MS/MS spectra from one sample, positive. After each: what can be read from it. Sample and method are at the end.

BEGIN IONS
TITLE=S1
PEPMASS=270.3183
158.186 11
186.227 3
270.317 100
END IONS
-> Composition C18H40N+; not identified further. A better scan would help confirm this. tR 4.9 min.

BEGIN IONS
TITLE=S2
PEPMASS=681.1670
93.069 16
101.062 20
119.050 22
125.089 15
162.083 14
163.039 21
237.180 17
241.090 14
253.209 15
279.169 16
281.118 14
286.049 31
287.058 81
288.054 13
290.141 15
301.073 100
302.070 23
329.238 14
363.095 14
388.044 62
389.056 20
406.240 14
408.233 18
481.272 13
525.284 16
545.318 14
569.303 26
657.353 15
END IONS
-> Ion formula probably C30H33O18+. (p = 0.78). tR 2.8 min.
Peak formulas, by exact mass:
  389.056 = C11H17O15+
  363.095 = C14H19O11+
  281.118 = C18H17O3+
  241.090 = C8H17O8+
  163.039 = C9H7O3+
  119.050 = C8H7O+
  93.069 = C7H9+

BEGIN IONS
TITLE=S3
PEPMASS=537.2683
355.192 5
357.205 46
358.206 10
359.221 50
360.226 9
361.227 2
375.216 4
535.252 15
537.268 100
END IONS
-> Likely formula C26H42O10 ([M+Na]+, ion C26H42NaO10+). (p = 0.86). tR 2.7 min.
Peak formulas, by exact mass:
  537.268 = precursor
  357.205 = C20H30NaO4+
  355.192 = C20H28NaO4+

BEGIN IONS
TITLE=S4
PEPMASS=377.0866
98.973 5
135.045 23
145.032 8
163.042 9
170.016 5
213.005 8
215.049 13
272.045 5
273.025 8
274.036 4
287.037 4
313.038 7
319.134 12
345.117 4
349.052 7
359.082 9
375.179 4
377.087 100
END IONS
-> Ion formula probably C16H18NaO9+. A better scan would help confirm this. tR 1.6 min.

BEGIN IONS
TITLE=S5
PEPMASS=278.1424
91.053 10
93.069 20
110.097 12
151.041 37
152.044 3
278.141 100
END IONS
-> [M+H]+ of C15H19NO4; best candidate, uncertain: Convolidine, COc1cc(C(=O)OC2CC3CCC(C2)N3)ccc1O. Likely class: Benzene and substituted derivatives. (p = 0.59). tR 1.7 min.
Peak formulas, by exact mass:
  278.141 = precursor
  110.097 = C7H12N+
  93.069 = C7H9+
  91.053 = C7H7+
Ranked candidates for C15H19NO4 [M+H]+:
  Convolidine, COc1cc(C(=O)OC2CC3CCC(C2)N3)ccc1O: 0.59
  none of these: 0.41

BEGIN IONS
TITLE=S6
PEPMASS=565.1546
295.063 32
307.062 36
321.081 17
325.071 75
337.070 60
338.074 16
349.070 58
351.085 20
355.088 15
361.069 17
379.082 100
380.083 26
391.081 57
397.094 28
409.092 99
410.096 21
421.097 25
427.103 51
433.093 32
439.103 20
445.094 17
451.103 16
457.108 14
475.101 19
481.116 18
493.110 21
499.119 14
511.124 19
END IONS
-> Composition C26H29O14+; not identified further. (p = 1.00). tR 2.0 min.
Peak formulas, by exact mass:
  511.124 = C26H23O11+ (loss of 3 H2O)
  499.119 = C25H23O11+ (loss of CH6O3)
  493.110 = C26H21O10+ (loss of H8O4)
  481.116 = C25H21O10+ (loss of CH8O4)
  475.101 = C26H19O9+ (loss of H10O5)
  457.108 = C23H21O10+
  439.103 = C23H19O9+
  427.103 = C22H19O9+
  355.088 = C12H19O12+
  351.085 = C20H15O6+
  337.070 = C19H13O6+
  325.071 = C18H13O6+
  321.081 = C12H17O10+
  307.062 = C18H11O5+

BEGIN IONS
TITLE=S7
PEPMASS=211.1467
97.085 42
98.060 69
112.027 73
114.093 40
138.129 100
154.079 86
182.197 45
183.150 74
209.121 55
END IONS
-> [M+H]+ of C11H18N2O2; a weak lead is Cyclo(proline-leucine), CC(C)CC1NC(=O)C2CCCN2C1=O or something close to it. (p = 0.55). tR 3.6 min.
Peak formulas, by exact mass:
  183.150 = C10H19N2O+ (loss of CO)
  138.129 = C9H16N+ (loss of C2H3NO2)
  114.093 = C6H12NO+ (loss of C5H7NO)
  98.060 = C5H8NO+
Ranked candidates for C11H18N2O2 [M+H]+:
  Cyclo(proline-leucine), CC(C)CC1NC(=O)C2CCCN2C1=O: 0.55
  none of these: 0.45

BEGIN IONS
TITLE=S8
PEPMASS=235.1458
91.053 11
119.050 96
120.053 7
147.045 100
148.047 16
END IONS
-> Ion formula probably C13H19N2O2+. A better scan would help confirm this. (p = 0.72). tR 0.8 min.
Peak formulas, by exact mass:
  147.045 = C9H7O2+ (loss of C4H12N2)
  119.050 = C8H7O+
  91.053 = C7H7+
Ranked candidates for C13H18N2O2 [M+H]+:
  Coumaroyl putrescin, NCCCCNC(=O)C=Cc1ccc(O)cc1: 0.30
  none of these: 0.70

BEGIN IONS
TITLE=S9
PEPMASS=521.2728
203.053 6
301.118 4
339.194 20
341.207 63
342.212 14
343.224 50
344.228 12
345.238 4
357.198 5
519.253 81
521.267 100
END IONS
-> Ion formula probably C26H42NaO9+. (p = 0.64). tR 3.1 min.
Peak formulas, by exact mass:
  521.267 = precursor
  345.238 = C20H34NaO3+
  341.207 = C20H30NaO3+
  339.194 = C20H28NaO3+

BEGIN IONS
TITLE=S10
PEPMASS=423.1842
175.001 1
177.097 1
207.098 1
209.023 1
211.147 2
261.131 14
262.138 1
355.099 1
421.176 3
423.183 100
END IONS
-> Likely formula C16H32O11 ([M+Na]+, ion C16H32NaO11+). A better scan would help confirm this. (p = 0.82). tR 0.8 min.
Peak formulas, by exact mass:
  261.131 = C10H22NaO6+
Ranked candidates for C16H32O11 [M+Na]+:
  OCCOCCOCCOCCOCCOC1OC(CO)C(O)C(O)C1O (in silico): 0.11
  none of these: 0.89

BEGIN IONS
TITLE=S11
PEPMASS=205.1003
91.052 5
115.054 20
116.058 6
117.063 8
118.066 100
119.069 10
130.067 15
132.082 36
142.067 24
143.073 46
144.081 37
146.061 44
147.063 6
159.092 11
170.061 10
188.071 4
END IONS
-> Likely Tryptophan, NC(Cc1c[nH]c2ccccc12)C(=O)O (C11H12N2O2, [M+H]+). Likely class: Indoles and derivatives. (p = 0.72). tR 1.0 min.
Peak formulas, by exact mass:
  188.071 = C11H10NO2+ (loss of NH3)
  170.061 = C11H8NO+ (loss of H2O + NH3)
  159.092 = C10H11N2+ tryptophan immonium
  146.061 = C9H8NO+ (loss of C2H5NO)
  144.081 = C10H10N+ (loss of CH3NO2)
  142.067 = C10H8N+ (loss of CH5NO2)
  132.082 = C9H10N+ (piece *Cc1c[nH]c2ccccc12)
  118.066 = C8H8N+ (piece *c1c[nH]c2ccccc12)
  115.054 = C9H7+ (loss of C2H6N2O2)
Ranked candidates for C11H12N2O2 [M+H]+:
  Tryptophan, NC(Cc1c[nH]c2ccccc12)C(=O)O: 0.72
  none of these: 0.28

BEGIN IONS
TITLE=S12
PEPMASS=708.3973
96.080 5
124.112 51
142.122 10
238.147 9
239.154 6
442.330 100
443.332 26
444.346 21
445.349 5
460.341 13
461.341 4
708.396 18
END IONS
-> Ion formula probably C37H58NO12+. (p = 0.54). tR 3.3 min.
Peak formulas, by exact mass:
  708.396 = precursor
  461.341 = C32H45O2+
  460.341 = C28H46NO4+
  444.346 = C28H46NO3+
  442.330 = C28H44NO3+
  142.122 = C8H16NO+
  124.112 = C8H14N+
  96.080 = C6H10N+

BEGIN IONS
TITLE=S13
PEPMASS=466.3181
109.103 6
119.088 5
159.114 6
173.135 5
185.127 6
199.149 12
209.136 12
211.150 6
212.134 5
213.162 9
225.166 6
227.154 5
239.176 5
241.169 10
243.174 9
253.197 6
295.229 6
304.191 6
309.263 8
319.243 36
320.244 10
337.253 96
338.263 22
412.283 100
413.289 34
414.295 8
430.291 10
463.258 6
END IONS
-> [M+H]+ of C26H43NO6; best candidate, uncertain: glycocholic acid, CC(CCC(=O)NCC(=O)O)C1CCC2C3C(O)CC4CC(O)CCC4(C)C3CC(O)C12C. (p = 0.54). tR 3.6 min.
Peak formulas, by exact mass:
  430.291 = C26H40NO4+ (loss of 2 H2O)
  412.283 = C26H38NO3+ (loss of 3 H2O)
  337.253 = C24H33O+
  319.243 = C24H31+
  304.191 = C18H26NO3+
  295.229 = C18H31O3+
  253.197 = C19H25+
  243.174 = C17H23O+
  225.166 = C17H21+
  213.162 = C16H21+
  211.150 = C16H19+
  209.136 = C9H21O5+
  199.149 = C15H19+
  109.103 = C8H13+
Ranked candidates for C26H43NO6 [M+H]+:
  glycocholic acid, CC(CCC(=O)NCC(=O)O)C1CCC2C3C(O)CC4CC(O)CCC4(C)C3CC(O)C12C: 0.54
  CC(CCC(=O)NCC(=O)O)C1CCC2C3(O)CCC4CC(O)CCC4(C)C3CC(O)C12C: 0.06
  none of these: 0.40

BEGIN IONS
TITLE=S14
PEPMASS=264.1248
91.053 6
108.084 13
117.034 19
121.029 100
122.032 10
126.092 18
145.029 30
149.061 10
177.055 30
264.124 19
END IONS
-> Likely formula C14H17NO4 ([M+H]+, ion C14H18NO4+). (p = 0.76). tR 1.3 min.
Peak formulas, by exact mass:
  264.124 = precursor
  177.055 = C10H9O3+ (loss of C4H9NO)
  149.061 = C9H9O2+
  145.029 = C9H5O2+
  126.092 = C7H12NO+
  121.029 = C7H5O2+
  117.034 = C8H5O+
  91.053 = C7H7+

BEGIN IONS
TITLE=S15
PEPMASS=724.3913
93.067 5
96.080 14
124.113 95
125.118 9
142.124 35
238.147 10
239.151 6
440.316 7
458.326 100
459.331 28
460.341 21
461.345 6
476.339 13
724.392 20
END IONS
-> Ion formula probably C37H58NO13+. (p = 0.58). tR 2.7 min.
Peak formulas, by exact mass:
  724.392 = precursor
  476.339 = C28H46NO5+
  460.341 = C28H46NO4+
  458.326 = C28H44NO4+
  440.316 = C28H42NO3+
  238.147 = C13H20NO3+
  142.124 = C8H16NO+
  124.113 = C8H14N+
  96.080 = C6H10N+

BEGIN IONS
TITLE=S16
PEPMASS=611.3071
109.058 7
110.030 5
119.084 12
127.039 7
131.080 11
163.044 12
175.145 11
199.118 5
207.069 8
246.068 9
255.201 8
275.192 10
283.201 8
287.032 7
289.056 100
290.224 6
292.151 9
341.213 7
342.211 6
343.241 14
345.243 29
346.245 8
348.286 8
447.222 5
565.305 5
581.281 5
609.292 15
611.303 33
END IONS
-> Likely formula C29H48O12 ([M+Na]+, ion C29H48NaO12+). Likely class: Prenol lipids. A better scan would help confirm this. (p = 0.83). tR 3.3 min.
Peak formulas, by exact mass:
  611.303 = precursor
  565.305 = C28H46NaO10+ (loss of CH2O2)
  343.241 = C26H31+
  341.213 = C20H30NaO3+
  283.201 = C18H28NaO+
  127.039 = C6H7O3+

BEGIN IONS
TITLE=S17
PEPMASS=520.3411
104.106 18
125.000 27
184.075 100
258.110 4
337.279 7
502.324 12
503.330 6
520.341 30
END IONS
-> Likely formula C26H50NO7P ([M+H]+, ion C26H51NO7P+). Likely class: Glycerophospholipids. (p = 0.98). tR 5.0 min.
Peak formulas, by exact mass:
  520.341 = precursor
  502.324 = C26H49NO6P+ (loss of H2O)
  125.000 = C2H6O4P+
  104.106 = C5H14NO+

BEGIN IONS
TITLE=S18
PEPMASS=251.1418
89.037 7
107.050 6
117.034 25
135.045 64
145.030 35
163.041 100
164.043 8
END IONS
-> Likely Caffeoyl putrescin, NCCCCNC(=O)C=Cc1ccc(O)c(O)c1 (C13H18N2O3, [M+H]+). Likely class: Cinnamic acids and derivatives. (p = 0.88). tR 0.9 min.
Peak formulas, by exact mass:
  163.041 = C9H7O3+ caffeoyl acylium
  135.045 = C8H7O2+ (piece *C=Cc1ccc(O)c(O)c1)
  117.034 = C8H5O+
  107.050 = C7H7O+
  89.037 = C7H5+
Ranked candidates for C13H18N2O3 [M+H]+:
  Caffeoyl putrescin, NCCCCNC(=O)C=Cc1ccc(O)c(O)c1: 0.88
  none of these: 0.12

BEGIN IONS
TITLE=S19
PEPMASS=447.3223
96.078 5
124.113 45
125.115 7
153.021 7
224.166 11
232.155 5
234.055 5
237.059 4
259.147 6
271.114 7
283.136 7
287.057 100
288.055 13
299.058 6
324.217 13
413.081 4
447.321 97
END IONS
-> Ion formula probably C26H43N2O4+. Another ion of the same compound would help confirm this. tR 2.3 min.

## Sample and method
The study covers: Solanum lycopersicum, Capsicum annuum, Solanum umbelliferum
MS platform: micrOTOF-Q II
Extract: ethyl acetate:methanol:water 2:2:1
Material: leaf
Title: 3D Nightshades MTQ
Repository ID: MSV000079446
